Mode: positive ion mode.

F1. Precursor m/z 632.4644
strong (>30%): 104.106 [C5H14NO+] 184.073
medium (5-30%): 60.081 [C3H10N+] 86.097 [C5H12N+] 105.110 185.075
weak (<5%): 61.085 95.085 116.054 124.082 124.999 278.097 283.045 615.461
ID: A weak lead: LPC 26:2, C34H66NO7P, [M+H]+. RT 8.6 min.

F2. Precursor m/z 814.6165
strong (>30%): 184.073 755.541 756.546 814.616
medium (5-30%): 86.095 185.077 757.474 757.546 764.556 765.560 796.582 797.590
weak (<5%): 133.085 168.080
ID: Precursor loses NH3 to 797.590, C3H9N to 755.541. No confident formula. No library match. RT 8.6 min.

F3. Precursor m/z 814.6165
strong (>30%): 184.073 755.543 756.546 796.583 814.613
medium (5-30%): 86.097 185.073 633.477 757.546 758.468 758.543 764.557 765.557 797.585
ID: Precursor loses C3H9N to 755.543. Fragments with one fitting formula: 86.097 C5H12N+. No confident formula. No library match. RT 8.6 min.

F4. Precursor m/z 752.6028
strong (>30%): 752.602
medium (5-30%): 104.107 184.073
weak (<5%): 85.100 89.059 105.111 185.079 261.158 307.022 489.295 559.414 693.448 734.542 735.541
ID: Fragments with one fitting formula: 104.107 C5H14NO+, 89.059 C4H9O2+. No confident formula. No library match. RT 8.6 min.

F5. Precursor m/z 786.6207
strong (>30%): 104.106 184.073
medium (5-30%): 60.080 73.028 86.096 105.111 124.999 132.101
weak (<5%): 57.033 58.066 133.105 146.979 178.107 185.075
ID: Fragments with one fitting formula: 104.106 C5H14NO+, 86.096 C5H12N+, 73.028 C3H5O2+, 60.080 C3H10N+. No confident formula. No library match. RT 8.7 min.

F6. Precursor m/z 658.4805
strong (>30%): 184.073 658.478 [precursor]
medium (5-30%): 86.096 [C5H12N+] 89.059 104.106 [C5H14NO+] 109.100 [C8H13+] 146.979 185.074 341.301 640.468 [C36H67NO6P+]
weak (<5%): 57.069 [C4H9+] 105.110 124.998 642.469
ID: A weak lead: LPC 28:3, C36H68NO7P, [M+H]+. RT 8.7 min.

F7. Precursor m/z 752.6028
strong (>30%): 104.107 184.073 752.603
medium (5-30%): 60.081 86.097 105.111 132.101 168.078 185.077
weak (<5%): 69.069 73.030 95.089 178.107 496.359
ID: Fragments with one fitting formula: 104.107 C5H14NO+, 86.097 C5H12N+, 60.081 C3H10N+. No confident formula. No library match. RT 8.7 min.

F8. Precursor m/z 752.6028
strong (>30%): 104.106 [C5H14NO+]
medium (5-30%): 60.080 [C3H10N+] 73.028 [C3H5O2+] 86.096 [C5H12N+] 105.110 132.102 [C6H14NO2+] 184.073
weak (<5%): 58.065 71.085 79.054 125.000 133.104 168.077 185.074
ID: Tentative composition C44H82NO8+. RT 8.7 min.

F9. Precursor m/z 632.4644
strong (>30%): 104.106 [C5H14NO+] 184.073 632.464 [precursor]
medium (5-30%): 86.097 [C5H12N+] 185.075
weak (<5%): 105.110 247.115 281.263 297.179 311.148 413.196 506.458 614.453 615.444
ID: A weak lead: LPC 26:2, C34H66NO7P, [M+H]+. RT 8.7 min.

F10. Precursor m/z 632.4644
strong (>30%): 104.107 [C5H14NO+] 184.072
medium (5-30%): 60.080 [C3H10N+] 68.057 86.095 87.100 105.109 109.099 111.115 125.000 [C2H6O4P+]
weak (<5%): 97.101 121.067 451.408 546.430 [C30H61NO5P+]
ID: A weak lead: LPC 26:2, C34H66NO7P, [M+H]+. RT 8.7 min.

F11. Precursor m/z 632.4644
strong (>30%): 86.096 [C5H12N+] 104.106 [C5H14NO+] 124.999 184.073
medium (5-30%): 55.053 57.033 [C3H5O+] 87.099 98.983 152.085
weak (<5%): 67.052 97.087 101.059 129.052 242.191
ID: A weak lead: LPC 26:2, C34H66NO7P, [M+H]+. RT 8.7 min.

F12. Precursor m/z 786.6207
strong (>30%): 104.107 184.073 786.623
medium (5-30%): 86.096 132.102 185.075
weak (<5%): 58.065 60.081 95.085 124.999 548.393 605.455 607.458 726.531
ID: Fragments with one fitting formula: 104.107 C5H14NO+, 86.096 C5H12N+. No confident formula. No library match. RT 8.8 min.

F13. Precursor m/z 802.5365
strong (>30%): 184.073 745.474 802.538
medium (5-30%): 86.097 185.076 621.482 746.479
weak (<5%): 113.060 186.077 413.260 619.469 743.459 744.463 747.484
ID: Tentative composition C46H77NO8P+. Class: Glycerophospholipids. RT 8.9 min.

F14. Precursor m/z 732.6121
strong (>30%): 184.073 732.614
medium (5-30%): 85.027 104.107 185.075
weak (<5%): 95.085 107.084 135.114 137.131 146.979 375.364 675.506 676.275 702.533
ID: Fragments with one fitting formula: 104.107 C5H14NO+, 95.085 C7H11+, 85.027 C4H5O2+. No confident formula. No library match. RT 8.9 min.

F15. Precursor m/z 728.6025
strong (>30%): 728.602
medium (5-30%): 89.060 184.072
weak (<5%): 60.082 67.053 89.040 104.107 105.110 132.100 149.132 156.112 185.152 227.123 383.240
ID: Fragments with one fitting formula: 149.132 C11H17+, 104.107 C5H14NO+, 89.060 C4H9O2+, 67.053 C5H7+. No confident formula. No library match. RT 9.1 min.

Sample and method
Organism or sample type: Tunicata
Instrument: 6545 Q-TOF LC/MS
Preparation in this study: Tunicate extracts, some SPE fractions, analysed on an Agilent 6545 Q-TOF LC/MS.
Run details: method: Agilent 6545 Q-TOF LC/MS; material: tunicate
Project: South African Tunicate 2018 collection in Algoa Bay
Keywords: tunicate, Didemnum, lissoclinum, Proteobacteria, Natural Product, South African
